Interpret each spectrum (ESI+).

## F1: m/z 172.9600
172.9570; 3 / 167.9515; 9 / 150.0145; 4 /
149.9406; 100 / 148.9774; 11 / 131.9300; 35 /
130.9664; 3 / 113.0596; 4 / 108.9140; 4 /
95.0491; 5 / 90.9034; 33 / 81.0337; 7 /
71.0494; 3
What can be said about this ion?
Likely inorganic or metal-containing ion. Retention time: 6.8 min.

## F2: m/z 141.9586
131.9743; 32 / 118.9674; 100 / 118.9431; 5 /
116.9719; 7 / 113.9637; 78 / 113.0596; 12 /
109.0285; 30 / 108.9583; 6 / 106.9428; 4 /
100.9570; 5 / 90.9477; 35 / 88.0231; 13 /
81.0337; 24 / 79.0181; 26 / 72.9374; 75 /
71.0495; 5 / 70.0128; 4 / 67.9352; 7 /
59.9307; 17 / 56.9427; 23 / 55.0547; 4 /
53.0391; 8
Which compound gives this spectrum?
Likely inorganic or metal-containing ion. Retention time: 6.7 min.

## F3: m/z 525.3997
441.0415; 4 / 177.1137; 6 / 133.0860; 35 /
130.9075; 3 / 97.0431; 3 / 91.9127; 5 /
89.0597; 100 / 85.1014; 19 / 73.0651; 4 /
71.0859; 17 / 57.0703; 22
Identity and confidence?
Fragment formulas: 133.0860 C6H13O3+, 89.0597 C4H9O2+, 57.0703 C4H9+. [M+H]+ of C27H56O9; a weak lead is CCCCCCCCCCCOCCOCCOCCOCCOCCOCCOCCOCCO or something close to it. Class: Organooxygen compounds. Retention time: 6.7 min.
Chance of each structure for C27H56O9 [M+H]+: CCCCCCCCCCCOCCOCCOCCOCCOCCOCCOCCOCCO: 0.55; CCCCCCCCCCCCOCOCCOCCOCCOCCOCCOCCOCCO: 0.04; none of these: 0.41

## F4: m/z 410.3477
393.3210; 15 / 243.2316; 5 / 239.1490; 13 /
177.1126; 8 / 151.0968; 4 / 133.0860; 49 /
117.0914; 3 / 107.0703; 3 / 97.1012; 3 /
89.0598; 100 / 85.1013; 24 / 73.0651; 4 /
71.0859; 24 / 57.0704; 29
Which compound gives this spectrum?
Mass differences fit NH3 to 393.3210. Fragment formulas: 393.3210 C21H45O6+, 85.1013 C6H13+, 71.0859 C5H11+, 57.0704 C4H9+. [M+NH4]+ of C21H44O6; a weak lead is 2-[2-[2-[2-(2-undecoxyethoxy)ethoxy]ethoxy]ethoxy]ethanol, CCCCCCCCCCCOCCOCCOCCOCCOCCO or something close to it. Class: Organooxygen compounds. Retention time: 6.7 min.
Chance of each structure for C21H44O6 [M+NH4]+: 2-[2-[2-[2-(2-undecoxyethoxy)ethoxy]ethoxy]ethoxy]ethanol, CCCCCCCCCCCOCCOCCOCCOCCOCCO: 0.58; CC(C)CCCCCCCCOCCOCCOCCOCCOCCO: 0.06; CCCCCCCC(C)CCOCCOCCOCCOCCOCCO: 0.05; CCC(C)CCCCCCCOCCOCCOCCOCCOCCO: 0.05; none of these: 0.26

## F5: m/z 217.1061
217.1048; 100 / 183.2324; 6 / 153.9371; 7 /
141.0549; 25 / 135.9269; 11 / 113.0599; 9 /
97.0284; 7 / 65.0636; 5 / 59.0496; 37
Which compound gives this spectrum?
Fragments with one fitting formula: 141.0549 C7H9O3+, 113.0599 C6H9O2+, 97.0284 C5H5O2+, 59.0496 C3H7O+. Retention time: 6.7 min.

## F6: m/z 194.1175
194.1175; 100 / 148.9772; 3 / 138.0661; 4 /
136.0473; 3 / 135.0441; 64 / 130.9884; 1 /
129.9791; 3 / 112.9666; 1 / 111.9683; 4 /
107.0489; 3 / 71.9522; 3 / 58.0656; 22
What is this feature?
Mass differences fit C3H9N to 135.0441. Composition C11H16NO2+; not identified further. This scan alone may not settle the call. Retention time: 6.8 min.
Chance of each structure for C11H16NO2 [M]+: (4-carboxyphenyl)methyl-trimethylazanium, C[N+](C)(C)Cc1ccc(C(=O)O)cc1: 0.47; none of these: 0.53

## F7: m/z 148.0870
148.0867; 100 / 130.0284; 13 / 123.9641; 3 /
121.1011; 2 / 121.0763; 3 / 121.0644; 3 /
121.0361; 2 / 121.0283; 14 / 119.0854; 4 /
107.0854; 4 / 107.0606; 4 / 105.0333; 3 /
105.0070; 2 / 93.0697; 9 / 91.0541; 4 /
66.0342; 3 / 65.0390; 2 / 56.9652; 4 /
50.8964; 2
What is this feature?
Mass differences fit HCN to 121.0763. Peaks explained: 121.0763 C7H9N2+, 107.0606 C6H7N2+, 93.0697 C7H9+, 91.0541 C7H7+, 66.0342 C4H4N+, 65.0390 C5H5+. Ion formula probably C8H10N3+. Retention time: 6.7 min.

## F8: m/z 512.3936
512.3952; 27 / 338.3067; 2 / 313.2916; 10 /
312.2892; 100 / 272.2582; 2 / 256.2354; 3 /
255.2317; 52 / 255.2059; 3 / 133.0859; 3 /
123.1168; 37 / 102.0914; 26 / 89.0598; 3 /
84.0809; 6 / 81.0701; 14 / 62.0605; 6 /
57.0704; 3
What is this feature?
Fragment formulas: 312.2892 C19H38NO2+, 255.2317 C16H31O2+, 123.1168 C9H15+, 102.0914 C5H12NO+, 84.0809 C5H10N+, 81.0701 C6H9+. Ion C29H54NO6+, likely [M+H]+ of C29H53NO6; structure open. Retention time: 6.7 min.
Chance of each structure for C29H53NO6 [M+H]+: CCCCCCCCCCCCCC(=O)OCCN1C(C)(C)CC(OC(=O)CCC(=O)O)CC1(C)C (in silico): 0.17; none of these: 0.83

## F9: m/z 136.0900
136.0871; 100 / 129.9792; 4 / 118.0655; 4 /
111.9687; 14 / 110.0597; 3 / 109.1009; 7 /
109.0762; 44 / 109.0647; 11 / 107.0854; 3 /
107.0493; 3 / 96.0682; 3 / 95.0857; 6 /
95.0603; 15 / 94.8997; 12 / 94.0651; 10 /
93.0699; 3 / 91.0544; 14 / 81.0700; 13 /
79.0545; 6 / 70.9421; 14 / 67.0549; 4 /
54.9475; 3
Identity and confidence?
Fragments with one fitting formula: 109.0647 C7H9O+, 107.0854 C8H11+, 95.0857 C7H11+, 93.0699 C7H9+, 91.0544 C7H7+, 81.0700 C6H9+, 79.0545 C6H7+, 67.0549 C5H7+. Retention time: 6.8 min.

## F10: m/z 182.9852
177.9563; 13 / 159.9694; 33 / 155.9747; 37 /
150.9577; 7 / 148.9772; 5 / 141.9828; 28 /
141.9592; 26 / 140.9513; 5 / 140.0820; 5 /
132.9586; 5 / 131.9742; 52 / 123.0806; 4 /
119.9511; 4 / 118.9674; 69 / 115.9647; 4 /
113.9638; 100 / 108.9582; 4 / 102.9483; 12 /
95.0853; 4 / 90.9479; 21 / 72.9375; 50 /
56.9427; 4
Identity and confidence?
Likely inorganic or metal-containing ion. Retention time: 6.8 min.

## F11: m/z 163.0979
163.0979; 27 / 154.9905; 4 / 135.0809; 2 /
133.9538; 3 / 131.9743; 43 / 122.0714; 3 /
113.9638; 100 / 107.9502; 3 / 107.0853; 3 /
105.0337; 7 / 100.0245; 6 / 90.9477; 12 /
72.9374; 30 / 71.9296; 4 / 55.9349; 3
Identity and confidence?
Ion formula probably C8H11N4+. The call may need more than this one scan. Some main peaks are unassigned, so the spectrum may be mixed. Retention time: 6.8 min.

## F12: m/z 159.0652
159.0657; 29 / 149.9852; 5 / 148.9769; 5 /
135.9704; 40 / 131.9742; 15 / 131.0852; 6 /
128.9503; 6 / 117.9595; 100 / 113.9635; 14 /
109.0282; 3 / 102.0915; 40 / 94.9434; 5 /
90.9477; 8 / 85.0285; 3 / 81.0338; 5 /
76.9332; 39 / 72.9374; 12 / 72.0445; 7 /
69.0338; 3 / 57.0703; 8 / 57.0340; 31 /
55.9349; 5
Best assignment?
Ion formula probably C7H11O4+. This scan alone may not settle the call. Some main peaks are unassigned, so the spectrum may be mixed. Retention time: 6.7 min.

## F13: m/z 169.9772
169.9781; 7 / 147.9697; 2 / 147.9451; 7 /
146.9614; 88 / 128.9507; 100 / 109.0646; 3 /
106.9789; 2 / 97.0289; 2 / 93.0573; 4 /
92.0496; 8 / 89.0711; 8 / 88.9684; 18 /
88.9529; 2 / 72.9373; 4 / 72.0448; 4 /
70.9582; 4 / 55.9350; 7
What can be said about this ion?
Likely inorganic or metal-containing ion. Retention time: 6.7 min.

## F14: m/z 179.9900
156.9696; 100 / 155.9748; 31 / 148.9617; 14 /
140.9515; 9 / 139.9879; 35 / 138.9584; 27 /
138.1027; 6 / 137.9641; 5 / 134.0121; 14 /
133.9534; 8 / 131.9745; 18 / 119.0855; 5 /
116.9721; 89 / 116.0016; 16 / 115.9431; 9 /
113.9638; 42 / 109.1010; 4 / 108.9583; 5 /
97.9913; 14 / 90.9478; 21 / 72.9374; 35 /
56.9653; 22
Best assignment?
Likely inorganic or metal-containing ion. Retention time: 6.7 min.

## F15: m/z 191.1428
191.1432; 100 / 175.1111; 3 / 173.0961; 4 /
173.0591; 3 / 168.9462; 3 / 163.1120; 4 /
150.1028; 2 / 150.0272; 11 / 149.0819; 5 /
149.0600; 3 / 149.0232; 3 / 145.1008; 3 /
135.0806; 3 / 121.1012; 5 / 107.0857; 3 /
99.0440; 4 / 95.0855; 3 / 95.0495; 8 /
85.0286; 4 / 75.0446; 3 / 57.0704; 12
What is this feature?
Mass differences fit C2H4 to 163.1120, C2H6O to 145.1008, C4H8 to 135.0806. Assigned ions: 163.1120 C11H15O+, 121.1012 C9H13+, 95.0495 C6H7O+, 57.0704 C4H9+. Composition C13H19O+; not identified further. Retention time: 6.8 min.

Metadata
Organism: Homo sapiens
MS platform: Q Exactive
Study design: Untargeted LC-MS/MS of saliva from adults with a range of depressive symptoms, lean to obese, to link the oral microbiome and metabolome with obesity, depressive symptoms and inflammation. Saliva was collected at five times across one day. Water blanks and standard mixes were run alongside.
Extract: 80% methanol
Time: 10:00 h
Material: saliva
Dataset: SEED - Saliva Dataset
